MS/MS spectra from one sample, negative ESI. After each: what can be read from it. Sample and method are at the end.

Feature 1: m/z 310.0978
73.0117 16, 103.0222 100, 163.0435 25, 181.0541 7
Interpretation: Tentative formulas, best first: C11H20NO7S- (score 0.80, explains 95%). Under C11H20NO7S-: fragment formulas: 181.0541 C6H13O4S-, 163.0435 C6H11O3S-, 103.0222 C4H7OS-, 73.0117 C3H5S-. CE 40.

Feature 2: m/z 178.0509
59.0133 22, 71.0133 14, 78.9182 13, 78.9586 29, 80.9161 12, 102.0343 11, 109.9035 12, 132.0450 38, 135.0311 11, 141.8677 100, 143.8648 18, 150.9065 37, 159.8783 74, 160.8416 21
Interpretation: The ion is C9H8NO3-. Some main peaks are unassigned, so the spectrum may be mixed. CE 50.

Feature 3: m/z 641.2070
87.0085 2 "C3H3O3-", 188.9862 3, 217.9762 1, 263.0234 4, 290.0883 2 "C11H16NO8-", 302.0519 3 "C11H12NO9-", 308.0990 29 "C11H18NO9-", 320.0625 8 "C11H14NO10-", 320.9360 3, 342.0445 2, 350.1095 1, 553.1886 2 "C21H33N2O15- (loss of C3H4O3)", 623.1942 4 "C24H35N2O17- (loss of H2O)", 641.2050 100 "C24H37N2O18- precursor"
Interpretation: [M-H]- of C24H38N2O18; a weak lead is CC(=O)NC1C(O)CC(O)(C(=O)O)OC1C(O)C(CO)OC1(C(=O)O)CC(O)C(NC(C)=O)C(C(OC(C)=O)C(O)CO)O1 or something close to it. Likely class: Organooxygen compounds. CE 10.
Chance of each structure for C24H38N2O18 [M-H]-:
  CC(=O)NC1C(O)CC(OC(CO)C(O)C2OC(O)(C(=O)O)CC(O)C2NC(C)=O)(C(=O)O)OC1C(O)C(O)COC(C)=O 15%
  CC(=O)NC1C(O)CC(O)(C(=O)O)OC1C(O)C(CO)OC1(C(=O)O)CC(O)C(NC(C)=O)C(C(OC(C)=O)C(O)CO)O1 8%
  CC(=O)NC1C(O)CC(OC(CO)C(O)C2OC(OCC=O)(C(=O)O)CC(O)C2NC(C)=O)(C(=O)O)OC1C(O)C(O)CO 4%
  not listed 73%

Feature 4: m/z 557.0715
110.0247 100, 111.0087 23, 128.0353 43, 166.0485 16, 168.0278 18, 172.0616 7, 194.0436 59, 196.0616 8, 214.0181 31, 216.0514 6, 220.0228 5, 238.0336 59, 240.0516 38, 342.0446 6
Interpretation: Fragments with one fitting formula: 128.0353 C5H6NO3-, 111.0087 C5H3O3-, 110.0247 C5H4NO2-. CE 40.

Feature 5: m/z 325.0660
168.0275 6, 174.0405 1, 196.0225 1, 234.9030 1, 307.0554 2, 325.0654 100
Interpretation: Tentative formulas, best first: C13H13N2O8- (score 0.13, explains 89%). Mass differences fit H2O to 307.0554, C5H7NO3 to 196.0225. CE 10.

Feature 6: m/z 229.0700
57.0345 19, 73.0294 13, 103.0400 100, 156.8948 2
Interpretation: Fragments with one fitting formula: 103.0400 C4H7O3-, 73.0294 C3H5O2-, 57.0345 C3H5O-. CE 40.

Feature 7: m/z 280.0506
124.0072 3 "C2H6NO3S-", 129.0191 1 "C5H5O4-", 168.0277 1, 235.9878 1 "C6H6NO7S- (loss of C3H8)", 236.0541 1, 251.9965 1, 262.0391 1 "C9H12NO6S- (loss of H2O)", 280.0498 100 "C9H14NO7S- precursor"
Interpretation: Tentative composition C9H14NO7S-. CE 15.

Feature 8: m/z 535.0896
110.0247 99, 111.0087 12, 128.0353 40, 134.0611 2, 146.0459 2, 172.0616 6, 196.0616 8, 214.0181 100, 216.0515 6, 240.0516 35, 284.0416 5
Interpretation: Fragments with one fitting formula: 128.0353 C5H6NO3-, 111.0087 C5H3O3-, 110.0247 C5H4NO2-. CE 40.

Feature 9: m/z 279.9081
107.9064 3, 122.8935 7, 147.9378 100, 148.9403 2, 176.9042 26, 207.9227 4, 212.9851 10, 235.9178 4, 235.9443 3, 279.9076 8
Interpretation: Reads as inorganic or metal-containing ion. CE 20.

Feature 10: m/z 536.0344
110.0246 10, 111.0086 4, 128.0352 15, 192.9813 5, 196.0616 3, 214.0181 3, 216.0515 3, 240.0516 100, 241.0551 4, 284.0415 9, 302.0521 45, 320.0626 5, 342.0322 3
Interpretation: Fragments with one fitting formula: 128.0352 C5H6NO3-, 110.0246 C5H4NO2-. CE 25.

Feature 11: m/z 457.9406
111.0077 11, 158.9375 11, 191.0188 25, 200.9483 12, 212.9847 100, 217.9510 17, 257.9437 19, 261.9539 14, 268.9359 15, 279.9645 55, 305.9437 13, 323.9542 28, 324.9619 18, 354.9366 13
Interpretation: Reads as inorganic or metal-containing ion. CE 30.

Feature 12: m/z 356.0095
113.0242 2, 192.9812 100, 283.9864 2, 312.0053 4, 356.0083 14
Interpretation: Reads as inorganic or metal-containing ion. CE 20.

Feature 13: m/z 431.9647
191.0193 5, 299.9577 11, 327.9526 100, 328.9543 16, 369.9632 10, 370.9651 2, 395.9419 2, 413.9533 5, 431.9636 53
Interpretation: Reads as inorganic or metal-containing ion. CE 10.

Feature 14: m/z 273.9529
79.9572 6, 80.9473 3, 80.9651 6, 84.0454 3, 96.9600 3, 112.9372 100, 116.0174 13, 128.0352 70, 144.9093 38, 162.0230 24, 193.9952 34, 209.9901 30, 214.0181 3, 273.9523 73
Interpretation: Mass differences fit SO3 to 193.9952, C5H7NO3 to 144.9093. CE 20.

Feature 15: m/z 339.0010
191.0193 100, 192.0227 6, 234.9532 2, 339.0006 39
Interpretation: Tentative formulas, best first: C12H8N2O8P- (score 0.13, explains 87%). CE 10.

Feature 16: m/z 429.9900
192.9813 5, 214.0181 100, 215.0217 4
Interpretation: Tentative formulas, best first: C15H12NO10S2- (score 0.09, explains 100%). CE 30.

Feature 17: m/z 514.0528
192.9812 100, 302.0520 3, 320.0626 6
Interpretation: Reads as inorganic or metal-containing ion. This scan alone may not settle the call. CE 10.

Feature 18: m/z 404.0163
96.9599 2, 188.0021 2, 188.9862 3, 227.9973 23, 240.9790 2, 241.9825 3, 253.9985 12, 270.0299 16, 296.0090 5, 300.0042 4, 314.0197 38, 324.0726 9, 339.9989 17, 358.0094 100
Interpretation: Tentative formulas, best first: C14H15ClN3O5S2- (score 0.09, explains 95%). Mass differences fit CH2O2 to 358.0094, CH2O2 + H2O to 339.9989. CE 20.

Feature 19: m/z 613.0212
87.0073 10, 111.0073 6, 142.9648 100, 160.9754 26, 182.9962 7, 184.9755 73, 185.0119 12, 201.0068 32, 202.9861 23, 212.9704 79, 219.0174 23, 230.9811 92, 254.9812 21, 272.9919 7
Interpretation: Reads as inorganic or metal-containing ion. CE 50.

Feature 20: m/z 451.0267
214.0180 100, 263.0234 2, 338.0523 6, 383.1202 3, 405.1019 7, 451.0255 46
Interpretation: Tentative formulas, best first: C18H15N2O8S2- (score 0.08, explains 79%). CE 15.

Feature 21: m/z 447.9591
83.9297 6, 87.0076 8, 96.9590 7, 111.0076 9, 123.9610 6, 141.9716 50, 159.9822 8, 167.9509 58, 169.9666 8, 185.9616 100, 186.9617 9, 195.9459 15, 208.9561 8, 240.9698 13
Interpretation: Reads as inorganic or metal-containing ion. This scan alone may not settle the call. CE 50.

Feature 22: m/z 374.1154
86.9909 8 "C3H3OS-", 125.0468 100
Interpretation: Ion C13H20N5O6S-, likely [M-H]- of C13H21N5O6S; structure open. CE 40.
Chance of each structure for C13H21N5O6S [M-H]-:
  NC(=O)c1ncn(C2OC(CSCCC(N)C(=O)O)C(O)C2O)c1N 48%
  not listed 52%

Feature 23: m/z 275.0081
96.9594 6 "HO4S-", 111.0081 6 "C5H3O3-", 129.0187 6 "C5H5O4-", 168.8894 8, 191.0193 5 "C6H7O7- (loss of H4O3S)", 195.0505 100 "C6H11O7- (loss of SO3)", 196.0538 6, 208.9208 4, 248.9136 5, 275.0078 9 "C6H11O10S- precursor"
Interpretation: Ion C6H11O10S-, likely [M-H]- of C6H12O10S; structure open. CE 25.
Chance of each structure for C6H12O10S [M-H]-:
  2,3,4,5-tetrahydroxy-6-sulfooxyhexanoic acid, O=C(O)C(O)C(O)C(O)C(O)COS(=O)(=O)O 15%
  O=S(=O)(O)OC(O)C1OC(O)C(O)C(O)C1O 5%
  not listed 80%

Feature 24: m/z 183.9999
78.9585 28, 79.9568 22, 80.9645 4, 90.9038 7, 94.9803 11, 96.9690 4, 97.0038 28 "C3HN2O2- (loss of C2HNO3)", 97.9878 100 "C3NO3- (loss of C2H2N2O2)", 99.9250 3, 112.9988 21 "C3HN2O3- (loss of C2HNO2)", 118.8989 4, 120.8983 8, 124.9908 7, 145.8615 3
Interpretation: Tentative composition C5H2N3O5-. CE 50.

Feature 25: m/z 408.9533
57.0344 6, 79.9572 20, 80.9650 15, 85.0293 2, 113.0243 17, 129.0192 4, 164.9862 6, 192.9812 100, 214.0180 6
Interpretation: Reads as inorganic or metal-containing ion. CE 40.

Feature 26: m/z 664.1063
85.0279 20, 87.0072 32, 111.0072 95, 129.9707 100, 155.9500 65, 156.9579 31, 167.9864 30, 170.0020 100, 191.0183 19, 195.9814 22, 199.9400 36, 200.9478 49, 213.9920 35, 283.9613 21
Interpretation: Reads as inorganic or metal-containing ion. This scan alone may not settle the call. CE 50.

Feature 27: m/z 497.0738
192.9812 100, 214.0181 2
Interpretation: Reads as inorganic or metal-containing ion. This scan alone may not settle the call. CE 25.

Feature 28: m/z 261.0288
64.9517 1, 96.9594 43 "HO4S-", 98.9553 2, 128.0347 2, 129.9716 4, 141.9936 1, 155.9509 2, 173.9665 3, 181.0711 4 "C6H13O6- (loss of SO3)", 199.9407 1, 261.0284 100 "C6H13O9S- precursor"
Interpretation: Tentative composition C6H13O9S-. This ion alone may not settle the call. CE 25.

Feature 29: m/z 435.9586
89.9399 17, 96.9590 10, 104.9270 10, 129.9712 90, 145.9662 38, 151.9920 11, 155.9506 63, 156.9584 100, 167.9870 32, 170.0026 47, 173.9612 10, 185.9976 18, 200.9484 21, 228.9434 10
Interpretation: Reads as inorganic or metal-containing ion. CE 50.

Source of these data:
Study organism: Homo sapiens
Study: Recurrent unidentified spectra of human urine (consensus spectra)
